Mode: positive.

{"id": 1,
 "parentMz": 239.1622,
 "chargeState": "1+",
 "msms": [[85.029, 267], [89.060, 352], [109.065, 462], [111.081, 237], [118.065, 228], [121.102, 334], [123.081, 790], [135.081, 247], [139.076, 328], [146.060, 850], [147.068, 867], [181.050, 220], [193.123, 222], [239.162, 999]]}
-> Small ions: 89.060 C4H9O2+. Often a marker: 89.060 (polyethylene glycol unit); isomers are possible. RT = 3.2 min

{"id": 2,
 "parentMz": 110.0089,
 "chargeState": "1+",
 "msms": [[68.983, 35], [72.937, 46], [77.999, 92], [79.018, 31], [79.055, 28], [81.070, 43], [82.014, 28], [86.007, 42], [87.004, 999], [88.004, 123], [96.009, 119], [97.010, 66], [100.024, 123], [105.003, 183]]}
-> Probably not a sample metabolite as such: magnesium adduct ion, MgC3H4NO2+. RT = 3.5 min

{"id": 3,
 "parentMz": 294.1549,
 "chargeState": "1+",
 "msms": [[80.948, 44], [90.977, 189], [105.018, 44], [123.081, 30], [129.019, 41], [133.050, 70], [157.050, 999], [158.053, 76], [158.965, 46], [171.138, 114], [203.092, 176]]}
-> [M+NH4]+ of C12H20O7, probably Triethyl citrate, CCOC(=O)CC(O)(CC(=O)OCC)C(=O)OCC. Class: Carboxylic acids and derivatives. RT = 3.6 min.
Possible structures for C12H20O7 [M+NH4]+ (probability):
  Triethyl citrate, CCOC(=O)CC(O)(CC(=O)OCC)C(=O)OCC: 88%
  none of these: 12%
Peaks:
  105.018: C3H5O4+ loss of C9H19NO3
  129.019: C5H5O4+ loss of C7H19NO3
  133.050: C5H9O4+ loss of C7H15NO3
  157.050: C7H9O4+ loss of C5H15NO3
  171.138: C10H19O2+ loss of C2H5NO5
  203.092: C9H15O5+ loss of C3H9NO2

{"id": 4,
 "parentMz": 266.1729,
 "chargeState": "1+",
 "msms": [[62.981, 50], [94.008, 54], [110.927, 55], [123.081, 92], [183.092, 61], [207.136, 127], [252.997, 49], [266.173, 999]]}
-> Best ion formula, uncertain: C13H25NNaO3+. Another ion of the same compound would help confirm this. RT = 3.8 min

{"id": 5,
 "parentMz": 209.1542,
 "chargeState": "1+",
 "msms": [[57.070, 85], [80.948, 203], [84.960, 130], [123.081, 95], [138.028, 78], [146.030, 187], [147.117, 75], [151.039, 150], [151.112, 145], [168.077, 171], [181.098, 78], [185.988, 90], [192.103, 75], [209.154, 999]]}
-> Small ions: 151.112 C10H15O+, 147.117 C11H15+, 123.081 C8H11O+, 57.070 C4H9+. RT = 3.7 min

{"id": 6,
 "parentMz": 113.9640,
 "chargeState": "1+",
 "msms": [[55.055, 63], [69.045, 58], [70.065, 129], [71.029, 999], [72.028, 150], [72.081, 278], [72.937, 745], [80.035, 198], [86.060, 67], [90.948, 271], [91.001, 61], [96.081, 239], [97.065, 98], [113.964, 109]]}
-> Probably not a sample metabolite as such: iron adduct ion, FeC2H4NO+. This scan alone may not settle the call. RT = 3.6 min

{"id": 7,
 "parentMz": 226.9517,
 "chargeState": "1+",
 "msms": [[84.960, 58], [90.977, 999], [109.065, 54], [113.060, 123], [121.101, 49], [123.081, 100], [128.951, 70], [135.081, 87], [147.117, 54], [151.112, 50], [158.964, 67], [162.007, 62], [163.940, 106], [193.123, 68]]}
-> Probably not a sample metabolite as such: salt cluster ion, C3HO4F3Na3+. This scan alone may not settle the call. RT = 3.4 min

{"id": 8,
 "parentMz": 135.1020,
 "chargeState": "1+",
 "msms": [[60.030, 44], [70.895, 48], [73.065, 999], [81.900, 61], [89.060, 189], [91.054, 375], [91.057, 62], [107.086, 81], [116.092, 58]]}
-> [M+H]+ of C6H14O3, probably 2-(2-Ethoxyethoxy)ethanol, CCOCCOCCO. Class: Organooxygen compounds. RT = 3.5 min.
Possible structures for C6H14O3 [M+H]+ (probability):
  2-(2-Ethoxyethoxy)ethanol, CCOCCOCCO: 81%
  none of these: 19%
Peaks:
  73.065: C4H9O+ loss of C2H6O2
  89.060: C4H9O2+ loss of C2H6O

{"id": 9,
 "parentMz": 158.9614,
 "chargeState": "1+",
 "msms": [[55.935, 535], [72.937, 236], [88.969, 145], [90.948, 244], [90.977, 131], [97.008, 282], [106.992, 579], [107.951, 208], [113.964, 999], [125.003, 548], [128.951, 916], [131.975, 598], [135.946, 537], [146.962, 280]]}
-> Likely inorganic or metal-containing ion. RT = 3.2 min

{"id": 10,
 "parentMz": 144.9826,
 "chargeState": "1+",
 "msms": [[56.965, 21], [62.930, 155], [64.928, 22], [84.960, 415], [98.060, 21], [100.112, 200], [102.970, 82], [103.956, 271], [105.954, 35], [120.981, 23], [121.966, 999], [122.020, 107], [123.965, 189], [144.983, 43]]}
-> Likely inorganic or metal-containing ion. RT = 3.7 min

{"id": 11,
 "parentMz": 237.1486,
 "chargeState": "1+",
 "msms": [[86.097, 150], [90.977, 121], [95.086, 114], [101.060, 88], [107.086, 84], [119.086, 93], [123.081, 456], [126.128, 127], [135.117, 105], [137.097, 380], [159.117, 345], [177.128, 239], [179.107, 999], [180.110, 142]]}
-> Neutral losses: C2H4O2 to 177.128. Small ions: 159.117 C12H15+, 137.097 C9H13O+, 135.117 C10H15+, 126.128 C8H16N+, 123.081 C8H11O+, 119.086 C9H11+, 107.086 C8H11+, 101.060 C5H9O2+, 95.086 C7H11+, 86.097 C5H12N+. Often a marker: 86.097 (leucine or isoleucine immonium); isomers are possible. RT = 3.6 min

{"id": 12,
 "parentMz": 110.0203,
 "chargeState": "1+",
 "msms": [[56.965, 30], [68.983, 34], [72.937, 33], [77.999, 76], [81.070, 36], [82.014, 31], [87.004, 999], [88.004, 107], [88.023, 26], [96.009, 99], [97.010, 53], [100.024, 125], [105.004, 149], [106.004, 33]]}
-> Probably not a sample metabolite as such: magnesium adduct ion, MgC2H4N3O+. RT = 3.6 min

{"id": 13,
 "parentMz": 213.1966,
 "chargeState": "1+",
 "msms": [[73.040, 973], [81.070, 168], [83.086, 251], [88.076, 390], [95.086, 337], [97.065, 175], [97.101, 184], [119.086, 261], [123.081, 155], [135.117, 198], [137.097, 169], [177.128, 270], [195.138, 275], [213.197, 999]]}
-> Likely formula C12H24N2O ([M+H]+, ion C12H25N2O+). This scan alone may not settle the call. RT = 3.7 min.
Possible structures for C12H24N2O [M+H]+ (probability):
  C=CCCCCCCCCCNC(N)=O (in silico): 14%
  none of these: 86%
Peaks:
  73.040: C2H5N2O+ loss of C10H20
  81.070: C6H9+ loss of C6H16N2O
  83.086: C6H11+ loss of C6H14N2O
  88.076: C4H10NO+ loss of C8H15N
  95.086: C7H11+ loss of C5H14N2O
  97.065: C6H9O+ loss of C6H16N2
  97.101: C7H13+ loss of C5H12N2O
  135.117: C10H15+ loss of C2H10N2O
  213.197: C12H25N2O+ precursor

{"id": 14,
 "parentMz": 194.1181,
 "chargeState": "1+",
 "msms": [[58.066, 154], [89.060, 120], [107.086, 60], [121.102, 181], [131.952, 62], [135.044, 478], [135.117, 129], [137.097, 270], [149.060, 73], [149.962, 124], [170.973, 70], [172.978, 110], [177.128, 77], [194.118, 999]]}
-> Likely formula C11H15NO2 ([M+H]+, ion C11H16NO2+). RT = 3.5 min.
Peaks:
  58.066: C3H8N+ loss of C8H8O2
  107.086: C8H11+ loss of C3H5NO2
  121.102: C9H13+ loss of C2H3NO2
  135.044: C8H7O2+ loss of C3H9N
  135.117: C10H15+ loss of CHNO2
  137.097: C9H13O+ loss of C2H3NO
  149.060: C9H9O2+ loss of C2H7N
  194.118: C11H16NO2+ precursor

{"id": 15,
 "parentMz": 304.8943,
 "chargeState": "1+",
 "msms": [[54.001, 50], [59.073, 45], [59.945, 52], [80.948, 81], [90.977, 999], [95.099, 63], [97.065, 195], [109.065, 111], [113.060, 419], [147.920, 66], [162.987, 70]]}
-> Likely inorganic or metal-containing ion. RT = 3.5 min

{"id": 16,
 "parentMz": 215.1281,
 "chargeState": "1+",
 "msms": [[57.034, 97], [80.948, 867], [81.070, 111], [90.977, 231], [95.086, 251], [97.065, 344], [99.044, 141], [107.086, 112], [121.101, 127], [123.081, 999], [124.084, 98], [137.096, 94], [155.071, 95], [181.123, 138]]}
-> Likely formula C11H18O4 ([M+H]+, ion C11H19O4+). RT = 3.4 min.
Possible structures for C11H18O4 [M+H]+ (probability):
  COC1OC2(C)CC3CCCCC31OO2: 13%
  none of these: 87%
Peaks:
  57.034: C3H5O+ loss of C8H14O3
  81.070: C6H9+ loss of C5H10O4
  95.086: C7H11+ loss of C4H8O4
  97.065: C6H9O+ loss of C5H10O3
  99.044: C5H7O2+ loss of C6H12O2
  107.086: C8H11+ loss of C3H8O4
  121.101: C9H13+ loss of C2H6O4
  123.081: C8H11O+ loss of C3H8O3
  137.096: C9H13O+ loss of C2H6O3
  155.071: C8H11O3+ loss of C3H8O

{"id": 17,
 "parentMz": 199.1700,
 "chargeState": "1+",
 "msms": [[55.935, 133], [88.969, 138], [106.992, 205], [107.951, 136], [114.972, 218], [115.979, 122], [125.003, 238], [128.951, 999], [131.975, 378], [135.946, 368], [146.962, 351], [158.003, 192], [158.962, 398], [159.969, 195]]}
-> Likely formula C12H22O2 ([M+H]+, ion C12H23O2+). Some main peaks are unassigned, so the spectrum may be mixed. RT = 3.2 min

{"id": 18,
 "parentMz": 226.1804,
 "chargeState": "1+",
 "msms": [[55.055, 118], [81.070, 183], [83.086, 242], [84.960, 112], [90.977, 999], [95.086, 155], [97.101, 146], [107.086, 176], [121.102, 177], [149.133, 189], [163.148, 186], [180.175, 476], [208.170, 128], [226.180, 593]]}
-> Best ion formula, uncertain: C13H24NO2+. RT = 3.8 min.
Peaks:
  55.055: C4H7+ loss of C9H17NO2
  81.070: C6H9+ loss of C7H15NO2
  83.086: C6H11+ loss of C7H13NO2
  95.086: C7H11+ loss of C6H13NO2
  97.101: C7H13+ loss of C6H11NO2
  107.086: C8H11+ loss of C5H13NO2
  121.102: C9H13+ loss of C4H11NO2
  149.133: C11H17+ loss of C2H7NO2
  163.148: C12H19+ loss of CH5NO2
  180.175: C12H22N+ loss of CH2O2
  208.170: C13H22NO+ loss of H2O
  226.180: C13H24NO2+ precursor

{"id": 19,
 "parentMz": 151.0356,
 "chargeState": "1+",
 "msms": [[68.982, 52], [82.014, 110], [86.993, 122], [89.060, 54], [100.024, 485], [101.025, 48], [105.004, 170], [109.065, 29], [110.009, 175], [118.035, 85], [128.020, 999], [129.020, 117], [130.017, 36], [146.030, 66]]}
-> Probably not a sample metabolite as such: magnesium adduct ion, MgC5H7N2O2+. RT = 3.9 min

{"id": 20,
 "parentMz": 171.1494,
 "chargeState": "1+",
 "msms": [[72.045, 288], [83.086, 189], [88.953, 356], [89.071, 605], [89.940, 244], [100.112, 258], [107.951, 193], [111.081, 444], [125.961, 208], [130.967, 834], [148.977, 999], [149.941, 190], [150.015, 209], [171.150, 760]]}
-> Best ion formula, uncertain: C9H19N2O+. Some main peaks are unassigned, so the spectrum may be mixed. RT = 3.5 min

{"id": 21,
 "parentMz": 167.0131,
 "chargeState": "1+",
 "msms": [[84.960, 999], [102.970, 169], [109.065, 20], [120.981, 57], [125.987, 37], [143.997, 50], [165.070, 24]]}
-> Likely inorganic or metal-containing ion. RT = 3.4 min

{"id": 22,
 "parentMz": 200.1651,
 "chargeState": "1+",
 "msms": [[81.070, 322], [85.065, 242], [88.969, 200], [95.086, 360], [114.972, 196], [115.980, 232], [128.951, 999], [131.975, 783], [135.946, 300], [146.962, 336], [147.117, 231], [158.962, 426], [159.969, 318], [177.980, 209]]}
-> Likely formula C11H18O2 ([M+NH4]+, ion C11H22NO2+). Some main peaks are unassigned, so the spectrum may be mixed. RT = 3.4 min

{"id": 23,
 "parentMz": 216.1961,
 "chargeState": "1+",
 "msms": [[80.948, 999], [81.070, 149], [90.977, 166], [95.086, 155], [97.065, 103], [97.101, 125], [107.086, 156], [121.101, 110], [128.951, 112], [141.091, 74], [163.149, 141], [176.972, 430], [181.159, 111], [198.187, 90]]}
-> Ion formula C12H26NO2+; adduct and structure open. Some main peaks are unassigned, so the spectrum may be mixed. RT = 3.6 min

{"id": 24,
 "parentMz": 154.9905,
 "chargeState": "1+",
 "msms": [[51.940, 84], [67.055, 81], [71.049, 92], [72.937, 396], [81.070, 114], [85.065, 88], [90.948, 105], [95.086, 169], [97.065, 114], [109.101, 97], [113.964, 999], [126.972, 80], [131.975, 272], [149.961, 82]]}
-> Likely inorganic or metal-containing ion. RT = 3.4 min

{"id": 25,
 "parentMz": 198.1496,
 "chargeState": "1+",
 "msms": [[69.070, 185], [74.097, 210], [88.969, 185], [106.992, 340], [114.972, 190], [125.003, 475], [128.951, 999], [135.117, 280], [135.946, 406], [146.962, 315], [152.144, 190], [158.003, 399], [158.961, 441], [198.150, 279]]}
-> Best ion formula, uncertain: C11H20NO2+. This scan alone may not settle the call. Some main peaks are unassigned, so the spectrum may be mixed. RT = 3.2 min

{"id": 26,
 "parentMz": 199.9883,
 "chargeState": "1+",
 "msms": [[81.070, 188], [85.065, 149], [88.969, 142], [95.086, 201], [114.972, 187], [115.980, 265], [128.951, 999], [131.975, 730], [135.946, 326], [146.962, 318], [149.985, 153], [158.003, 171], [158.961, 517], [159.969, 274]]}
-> Likely inorganic or metal-containing ion. RT = 3.4 min

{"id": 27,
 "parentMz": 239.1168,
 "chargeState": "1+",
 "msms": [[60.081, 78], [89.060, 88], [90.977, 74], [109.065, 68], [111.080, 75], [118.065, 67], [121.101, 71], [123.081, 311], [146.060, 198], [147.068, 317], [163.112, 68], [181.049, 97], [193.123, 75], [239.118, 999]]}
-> Small ions: 163.112 C11H15O+, 123.081 C8H11O+, 121.101 C9H13+, 118.065 C8H8N+, 111.080 C7H11O+, 109.065 C7H9O+, 89.060 C4H9O2+, 60.081 C3H10N+. Often a marker: 89.060 (polyethylene glycol unit); isomers are possible. RT = 3.2 min

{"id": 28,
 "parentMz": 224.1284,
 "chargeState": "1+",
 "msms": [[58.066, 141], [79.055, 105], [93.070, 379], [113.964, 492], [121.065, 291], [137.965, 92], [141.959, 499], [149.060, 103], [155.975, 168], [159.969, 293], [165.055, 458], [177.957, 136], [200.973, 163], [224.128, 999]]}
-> Ion formula C12H18NO3+; adduct and structure open. RT = 3.8 min

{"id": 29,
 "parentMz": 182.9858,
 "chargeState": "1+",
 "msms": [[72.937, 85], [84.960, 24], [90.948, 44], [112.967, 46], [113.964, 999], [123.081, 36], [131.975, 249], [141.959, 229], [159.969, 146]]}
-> Likely inorganic or metal-containing ion. RT = 3.8 min

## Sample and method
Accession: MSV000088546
